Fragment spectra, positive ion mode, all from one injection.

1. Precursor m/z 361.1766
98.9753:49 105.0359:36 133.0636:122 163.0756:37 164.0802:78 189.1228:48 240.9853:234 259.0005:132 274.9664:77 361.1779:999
The ion is C22H26NaO3+. This ion alone may not settle the call. It comes off at 94 s.

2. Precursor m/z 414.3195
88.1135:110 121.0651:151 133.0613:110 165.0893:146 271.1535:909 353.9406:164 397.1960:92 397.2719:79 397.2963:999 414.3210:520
Likely formula C23H40O5 ([M+NH4]+, ion C23H44NO5+). This scan alone may not settle the call. Confidence 0.79. It comes off at 95 s.
Fragment ions: 414.3210: C23H44NO5+ precursor | 397.2963: C23H41O5+ (loss of NH3) | 271.1535: C14H23O5+ (loss of C9H21N) | 121.0651: C8H9O+
Possible structures for C23H40O5 [M+NH4]+ (probability): CCCCCCC(C)(C)c1ccc(OCCOCCOCCOCCO)cc1 (30%) | nonoxynol 4, CCCCCCCCCc1ccc(OCCOCCOCCOCCO)cc1 (7%) | something else (63%)

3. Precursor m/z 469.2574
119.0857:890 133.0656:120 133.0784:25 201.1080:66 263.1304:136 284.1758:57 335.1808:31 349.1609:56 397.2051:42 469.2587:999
Tentative composition C28H37O6+. This ion alone may not settle the call. Confidence 0.70. It comes off at 95 s.
Fragment ions: 469.2587: C28H37O6+ precursor | 133.0656: C9H9O+ | 119.0857: C9H11+

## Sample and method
Species: Homo sapiens
Clinical group: retinal detachment
Method: positive mode
Material: vitreous body
Title: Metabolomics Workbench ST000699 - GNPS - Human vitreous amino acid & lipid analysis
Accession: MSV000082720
